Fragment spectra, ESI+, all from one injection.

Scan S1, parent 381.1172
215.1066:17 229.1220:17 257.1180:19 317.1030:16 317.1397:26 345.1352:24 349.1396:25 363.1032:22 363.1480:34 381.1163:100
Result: Best ion formula, uncertain: C18H21O9+. Observed at 4.0 min.

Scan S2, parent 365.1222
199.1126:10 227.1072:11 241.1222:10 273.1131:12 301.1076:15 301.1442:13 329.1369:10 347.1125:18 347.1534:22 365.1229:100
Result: Probably not a sample metabolite as such: calcium adduct ion, CaC16H25N2O3S+. Observed at 4.1 min.

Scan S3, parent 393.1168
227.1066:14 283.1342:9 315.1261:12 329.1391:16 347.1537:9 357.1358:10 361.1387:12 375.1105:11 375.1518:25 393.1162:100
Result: Best ion formula, uncertain: C19H21O9+. Another ion of the same compound would help confirm this. Observed at 4.1 min.

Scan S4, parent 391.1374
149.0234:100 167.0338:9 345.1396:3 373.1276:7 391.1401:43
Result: Candidate ion formulas, none certain: C20H23O8+ (score 0.76, explains 74%). If right, neutral C20H22O8, [M+H]+. Under C20H23O8+: fragments: 373.1276 C20H21O7+, 167.0338 C8H7O4+, 149.0234 C8H5O3+. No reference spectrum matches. Observed at 4.1 min.

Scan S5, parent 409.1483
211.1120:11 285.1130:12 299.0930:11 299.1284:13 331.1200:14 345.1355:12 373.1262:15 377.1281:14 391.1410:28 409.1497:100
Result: The ion is C20H25O9+. A better scan would help confirm this. Observed at 4.1 min.
Peak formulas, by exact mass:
m/z 211.1120 C15H15O+
m/z 285.1130 C17H17O4+
m/z 299.1284 C18H19O4+
m/z 409.1497 C20H25O9+ precursor

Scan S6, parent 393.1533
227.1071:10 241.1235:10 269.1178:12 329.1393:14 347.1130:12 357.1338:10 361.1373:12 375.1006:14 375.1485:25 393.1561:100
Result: Likely formula C20H24O8 ([M+H]+, ion C20H25O8+). Observed at 4.2 min.
Peak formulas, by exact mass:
m/z 227.1071 C15H15O2+
m/z 269.1178 C17H17O3+
m/z 329.1393 C19H21O5+ loss of CH2O2 + H2O
m/z 347.1130 C18H19O7+ loss of C2H6O
m/z 357.1338 C20H21O6+ loss of 2 H2O
m/z 393.1561 C20H25O8+ precursor

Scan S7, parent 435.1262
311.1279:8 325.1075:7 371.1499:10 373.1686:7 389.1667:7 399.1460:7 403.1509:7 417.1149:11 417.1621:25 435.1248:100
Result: The ion is C19H24NaO10+. Another ion of the same compound would help confirm this. Observed at 4.2 min.

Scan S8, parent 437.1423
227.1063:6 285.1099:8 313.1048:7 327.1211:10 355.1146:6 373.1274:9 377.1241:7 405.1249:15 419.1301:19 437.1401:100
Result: Neutral losses: CH2O2 + H2O to 373.1274. No confident formula. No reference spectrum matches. Observed at 4.2 min.

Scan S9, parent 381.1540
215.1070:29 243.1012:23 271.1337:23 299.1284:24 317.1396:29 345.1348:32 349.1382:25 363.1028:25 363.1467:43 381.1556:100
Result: Likely formula C19H24O8 ([M+H]+, ion C19H25O8+). Observed at 4.2 min.
Peak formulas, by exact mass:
m/z 215.1070 C14H15O2+
m/z 243.1012 C15H15O3+
m/z 271.1337 C17H19O3+
m/z 299.1284 C18H19O4+ loss of CH6O4
m/z 381.1556 C19H25O8+ precursor

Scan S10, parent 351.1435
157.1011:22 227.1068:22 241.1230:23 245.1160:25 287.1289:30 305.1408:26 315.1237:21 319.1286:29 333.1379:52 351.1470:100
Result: Neutral losses: 2 H2O to 315.1237. Small ions: 157.1011 C12H13+. No confident formula. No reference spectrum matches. Observed at 4.3 min.

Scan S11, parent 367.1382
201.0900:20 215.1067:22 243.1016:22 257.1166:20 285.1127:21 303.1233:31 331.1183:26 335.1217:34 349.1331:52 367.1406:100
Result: Likely formula C18H22O8 ([M+H]+, ion C18H23O8+). Observed at 4.4 min.
Peak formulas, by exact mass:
m/z 201.0900 C13H13O2+
m/z 215.1067 C14H15O2+
m/z 243.1016 C15H15O3+
m/z 257.1166 C16H17O3+
m/z 285.1127 C17H17O4+ loss of CH6O4
m/z 303.1233 C17H19O5+ loss of CH2O2 + H2O
m/z 331.1183 C18H19O6+ loss of 2 H2O
m/z 367.1406 C18H23O8+ precursor

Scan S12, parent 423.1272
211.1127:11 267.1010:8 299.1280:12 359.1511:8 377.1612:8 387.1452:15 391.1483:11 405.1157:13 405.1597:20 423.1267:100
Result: Best ion formula, uncertain: C20H23O10+. Observed at 4.4 min.
Peak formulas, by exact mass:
m/z 211.1127 C15H15O+
m/z 267.1010 C17H15O3+
m/z 299.1280 C18H19O4+
m/z 423.1267 C20H23O10+ precursor

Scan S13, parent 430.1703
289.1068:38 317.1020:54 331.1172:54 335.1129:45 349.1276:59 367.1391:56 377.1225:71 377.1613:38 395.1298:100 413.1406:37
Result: Likely formula C19H24O10 ([M+NH4]+, ion C19H28NO10+). Observed at 4.5 min.
Peak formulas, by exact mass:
m/z 289.1068 C16H17O5+
m/z 317.1020 C17H17O6+
m/z 331.1172 C18H19O6+ loss of CH9NO4
m/z 335.1129 C17H19O7+ loss of C2H9NO3
m/z 349.1276 C18H21O7+ loss of CH7NO3
m/z 367.1391 C18H23O8+ loss of CH5NO2
m/z 377.1225 C19H21O8+ loss of 2 H2O + NH3

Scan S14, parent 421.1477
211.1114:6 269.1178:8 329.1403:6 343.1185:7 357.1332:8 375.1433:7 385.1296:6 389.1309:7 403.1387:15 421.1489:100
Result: Best ion formula, uncertain: C21H25O9+. Observed at 4.5 min.
Peak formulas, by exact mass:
m/z 211.1114 C15H15O+
m/z 269.1178 C17H17O3+
m/z 343.1185 C19H19O6+ loss of C2H6O3
m/z 357.1332 C20H21O6+ loss of CH2O2 + H2O
m/z 375.1433 C20H23O7+ loss of CH2O2
m/z 403.1387 C21H23O8+ loss of H2O
m/z 421.1489 C21H25O9+ precursor

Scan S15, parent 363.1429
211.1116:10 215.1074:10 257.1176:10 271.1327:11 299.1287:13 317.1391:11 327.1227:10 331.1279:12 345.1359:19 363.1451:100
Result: Likely formula C19H22O7 ([M+H]+, ion C19H23O7+). Observed at 4.5 min.
Possible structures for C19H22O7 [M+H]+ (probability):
0.12 Nagilactone C, CC(C)c1oc(=O)cc2c1C(O)C1OC(=O)C3(C)C(O)C4OC4C2(C)C13
0.88 not listed
Peak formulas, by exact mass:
m/z 211.1116 C15H15O+
m/z 215.1074 C14H15O2+
m/z 257.1176 C16H17O3+
m/z 271.1327 C17H19O3+ loss of C2H4O4
m/z 299.1287 C18H19O4+ loss of CH2O2 + H2O
m/z 317.1391 C18H21O5+ loss of CH2O2
m/z 327.1227 C19H19O5+ loss of 2 H2O
m/z 363.1451 C19H23O7+ precursor

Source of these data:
Source given for the study: environmental samples
Acquired on: Q Exactive
Preparation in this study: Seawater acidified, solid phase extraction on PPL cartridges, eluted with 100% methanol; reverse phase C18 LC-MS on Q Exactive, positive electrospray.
Extract: solid phase extraction (PPL), methanol
Material: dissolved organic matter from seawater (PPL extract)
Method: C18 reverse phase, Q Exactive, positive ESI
Setting: Station M
Study: Lab ETNP 2017 and 2018
